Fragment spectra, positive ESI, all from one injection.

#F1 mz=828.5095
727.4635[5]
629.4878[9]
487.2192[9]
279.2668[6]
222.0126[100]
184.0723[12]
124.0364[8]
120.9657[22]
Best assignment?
Ion formula probably C45H76NNaO9P+. Estimated probability 0.58. Eluted at 2469 s.
Assigned peaks: 124.0364: C4H7NNaO2+; 222.0126: C4H10NNaO6P+; 279.2668: C19H35O+; 487.2192: C25H37NaO6P+

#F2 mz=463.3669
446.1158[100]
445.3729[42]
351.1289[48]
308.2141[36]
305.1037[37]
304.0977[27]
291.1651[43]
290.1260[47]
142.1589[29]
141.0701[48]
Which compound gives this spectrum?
Small ions: 142.1589 C9H20N+, 141.0701 C11H9+. No formula scored well. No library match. Eluted at 2476 s.

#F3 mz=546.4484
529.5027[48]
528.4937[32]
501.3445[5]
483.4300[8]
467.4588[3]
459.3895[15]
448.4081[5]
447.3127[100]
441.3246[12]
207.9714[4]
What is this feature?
Ion formula probably C34H60NO4+. This scan alone may not settle the call. Some main peaks are unassigned, so the spectrum may be mixed. Eluted at 2479 s.

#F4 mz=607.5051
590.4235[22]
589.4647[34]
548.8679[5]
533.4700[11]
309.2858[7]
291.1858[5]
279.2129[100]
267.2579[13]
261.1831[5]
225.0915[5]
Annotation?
Ion formula probably C41H67O3+. Eluted at 2480 s.

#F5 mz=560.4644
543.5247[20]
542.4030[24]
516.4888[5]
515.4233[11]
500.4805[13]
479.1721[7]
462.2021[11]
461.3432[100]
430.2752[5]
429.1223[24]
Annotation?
Ion formula probably C35H62NO4+. This scan alone may not settle the call. Some main peaks are unassigned, so the spectrum may be mixed. Eluted at 2484 s.

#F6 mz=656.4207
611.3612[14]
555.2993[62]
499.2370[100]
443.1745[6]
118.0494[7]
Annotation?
Small ions: 118.0494 C4H8NO3+. Formula candidates: C31H62NO13+ 0.19. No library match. Eluted at 2484 s.

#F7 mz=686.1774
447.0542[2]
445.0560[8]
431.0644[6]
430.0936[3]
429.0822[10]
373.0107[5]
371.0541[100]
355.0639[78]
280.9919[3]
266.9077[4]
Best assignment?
Reads as siloxane background ion. This scan alone may not settle the call. Estimated probability 0.93. Eluted at 2488 s.

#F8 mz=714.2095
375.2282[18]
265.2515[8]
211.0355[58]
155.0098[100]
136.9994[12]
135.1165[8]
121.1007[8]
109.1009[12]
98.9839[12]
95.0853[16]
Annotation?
Small ions: 135.1165 C10H15+, 121.1007 C9H13+, 109.1009 C8H13+, 95.0853 C7H11+. No formula scored well. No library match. Eluted at 2488 s.

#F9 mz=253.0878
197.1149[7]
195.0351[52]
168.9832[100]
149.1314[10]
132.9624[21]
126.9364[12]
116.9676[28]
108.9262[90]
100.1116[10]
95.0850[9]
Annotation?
Small ions: 149.1314 C11H17+, 95.0850 C7H11+. No formula scored well. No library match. Eluted at 2489 s.

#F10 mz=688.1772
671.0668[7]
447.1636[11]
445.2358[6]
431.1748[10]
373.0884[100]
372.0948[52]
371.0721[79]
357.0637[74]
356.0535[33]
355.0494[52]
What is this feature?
Reads as siloxane background ion. This scan alone may not settle the call. Estimated probability 0.93. Eluted at 2494 s.

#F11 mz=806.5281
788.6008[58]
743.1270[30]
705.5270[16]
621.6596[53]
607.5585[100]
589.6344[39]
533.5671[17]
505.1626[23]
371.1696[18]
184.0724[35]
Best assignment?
Ion formula probably C45H77NO9P+. Some main peaks are unassigned, so the spectrum may be mixed. Eluted at 2504 s.

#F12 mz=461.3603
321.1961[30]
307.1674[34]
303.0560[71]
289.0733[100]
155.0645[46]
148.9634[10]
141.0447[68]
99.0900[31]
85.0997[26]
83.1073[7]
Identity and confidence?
Ion formula probably C29H49O4+. This ion alone may not settle the call. Some main peaks are unassigned, so the spectrum may be mixed. Eluted at 2505 s.

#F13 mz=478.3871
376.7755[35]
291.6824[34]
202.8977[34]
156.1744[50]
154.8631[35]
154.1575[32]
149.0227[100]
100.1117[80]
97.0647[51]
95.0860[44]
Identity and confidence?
Ion formula probably C29H52NO4+. Estimated probability 0.76. Eluted at 2508 s.
Assigned peaks: 95.0860: C7H11+; 97.0647: C6H9O+; 100.1117: C6H14N+; 149.0227: C8H5O3+; 154.1575: C10H20N+; 156.1744: C10H22N+

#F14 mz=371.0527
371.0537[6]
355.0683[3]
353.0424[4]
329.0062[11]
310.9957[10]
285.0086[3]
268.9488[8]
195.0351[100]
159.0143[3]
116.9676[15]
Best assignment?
Reads as metal adduct ion. This scan alone may not settle the call. Estimated probability 0.76. Eluted at 2518 s.

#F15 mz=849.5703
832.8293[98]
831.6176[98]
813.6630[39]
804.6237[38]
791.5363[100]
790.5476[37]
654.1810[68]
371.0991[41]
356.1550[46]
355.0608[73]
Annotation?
Ion formula probably C47H82N2O9P+. This ion alone may not settle the call. Eluted at 2526 s.

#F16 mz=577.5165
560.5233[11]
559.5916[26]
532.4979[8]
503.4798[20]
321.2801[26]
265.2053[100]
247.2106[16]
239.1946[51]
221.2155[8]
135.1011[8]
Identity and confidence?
Composition C37H69O4+; not identified further. This scan alone may not settle the call. Some main peaks are unassigned, so the spectrum may be mixed. Eluted at 2532 s.

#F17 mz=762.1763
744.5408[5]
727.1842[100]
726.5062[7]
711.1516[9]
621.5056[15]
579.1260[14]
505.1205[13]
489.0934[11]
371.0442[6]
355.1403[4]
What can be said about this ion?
Reads as siloxane background ion. This scan alone may not settle the call. Estimated probability 0.93. Eluted at 2533 s.

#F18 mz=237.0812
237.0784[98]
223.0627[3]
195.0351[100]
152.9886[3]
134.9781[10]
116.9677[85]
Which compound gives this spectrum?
Probably not a sample metabolite as such: calcium adduct ion, CaC8H21O3S+. Estimated probability 0.93. Eluted at 2538 s.

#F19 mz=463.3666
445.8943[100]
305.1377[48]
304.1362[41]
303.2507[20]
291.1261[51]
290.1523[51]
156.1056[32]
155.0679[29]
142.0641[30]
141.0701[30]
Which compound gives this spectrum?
Small ions: 142.0641 C10H8N+, 141.0701 C11H9+. No formula scored well. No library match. Eluted at 2540 s.

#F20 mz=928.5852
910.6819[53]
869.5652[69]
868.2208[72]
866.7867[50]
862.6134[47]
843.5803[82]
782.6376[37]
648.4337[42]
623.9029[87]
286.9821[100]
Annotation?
Ion formula probably C49H87NO13P+. Some main peaks are unassigned, so the spectrum may be mixed. Eluted at 2541 s.

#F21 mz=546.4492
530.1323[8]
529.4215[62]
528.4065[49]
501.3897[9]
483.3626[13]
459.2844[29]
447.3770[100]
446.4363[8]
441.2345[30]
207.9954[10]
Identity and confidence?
Ion formula probably C34H60NO4+. This scan alone may not settle the call. Some main peaks are unassigned, so the spectrum may be mixed. Eluted at 2546 s.

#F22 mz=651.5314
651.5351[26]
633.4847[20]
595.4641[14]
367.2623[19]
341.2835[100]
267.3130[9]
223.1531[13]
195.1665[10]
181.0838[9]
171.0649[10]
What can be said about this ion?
Ion formula probably C43H71O4+. Eluted at 2548 s.
Assigned peaks: 171.0649: C8H11O4+; 341.2835: C24H37O+; 367.2623: C25H35O2+; 651.5351: C43H71O4+ precursor

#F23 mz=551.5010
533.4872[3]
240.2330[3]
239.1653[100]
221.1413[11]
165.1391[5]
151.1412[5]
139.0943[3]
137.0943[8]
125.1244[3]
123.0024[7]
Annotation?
Composition C35H67O4+; not identified further. This scan alone may not settle the call. Eluted at 2551 s.

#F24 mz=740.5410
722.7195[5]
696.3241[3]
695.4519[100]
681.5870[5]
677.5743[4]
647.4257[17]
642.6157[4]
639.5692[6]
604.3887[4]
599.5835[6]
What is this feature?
Ion formula probably C38H79NO10P+. Some main peaks are unassigned, so the spectrum may be mixed. Eluted at 2552 s.

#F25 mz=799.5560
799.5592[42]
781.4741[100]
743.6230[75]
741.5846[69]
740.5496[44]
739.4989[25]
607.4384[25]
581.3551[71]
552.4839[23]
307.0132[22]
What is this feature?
Ion formula probably C43H80N2O9P+. This ion alone may not settle the call. Some main peaks are unassigned, so the spectrum may be mixed. Eluted at 2554 s.

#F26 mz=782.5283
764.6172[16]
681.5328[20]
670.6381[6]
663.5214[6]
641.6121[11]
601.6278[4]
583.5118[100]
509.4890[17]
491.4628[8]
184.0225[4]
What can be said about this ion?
Ion formula probably C43H77NO9P+. Eluted at 2556 s.
Assigned peaks: 184.0225: C7H6NO5+; 509.4890: C33H65O3+; 681.5328: C43H71NO5+•

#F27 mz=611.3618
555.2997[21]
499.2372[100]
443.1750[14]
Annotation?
Ion formula probably C40H52O3P+. Class: Benzene and substituted derivatives. Estimated probability 0.66. Eluted at 2567 s.
Assigned peaks: 443.1750: C28H28O3P+; 499.2372: C32H36O3P+; 555.2997: C36H44O3P+ loss of C4H8
Candidates for C40H51O3P [M+H]+, with the chance of each: 0.10 CC(C)(C)c1ccc(OP(Oc2ccc(-c3ccccc3)cc2)Oc2ccc(C(C)(C)C)cc2C(C)(C)C)c(C(C)(C)C)c1 (in silico); 0.90 something else

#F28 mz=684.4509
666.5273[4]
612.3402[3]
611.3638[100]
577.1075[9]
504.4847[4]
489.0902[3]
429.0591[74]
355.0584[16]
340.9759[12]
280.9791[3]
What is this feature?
Reads as siloxane background ion. This scan alone may not settle the call. Estimated probability 0.93. Eluted at 2573 s.

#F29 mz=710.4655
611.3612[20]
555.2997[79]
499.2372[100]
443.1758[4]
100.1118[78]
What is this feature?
Small ions: 100.1118 C6H14N+. Formula candidates: C35H68NO13+ 0.45. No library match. Eluted at 2580 s.

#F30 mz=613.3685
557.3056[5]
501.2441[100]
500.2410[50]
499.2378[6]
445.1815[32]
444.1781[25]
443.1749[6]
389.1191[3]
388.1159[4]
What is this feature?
Formula candidates: C36H53O8+ 0.40. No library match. Eluted at 2582 s.

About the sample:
Source: Mus musculus
MS platform: LTQ Orbitrap Velos Pro
Method: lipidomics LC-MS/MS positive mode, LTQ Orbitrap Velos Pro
Material: lung
Time: 2 days
Title: Mouse lung lipidomics response to a wild type infectious clone of H7N9 Influenza virus and mutants
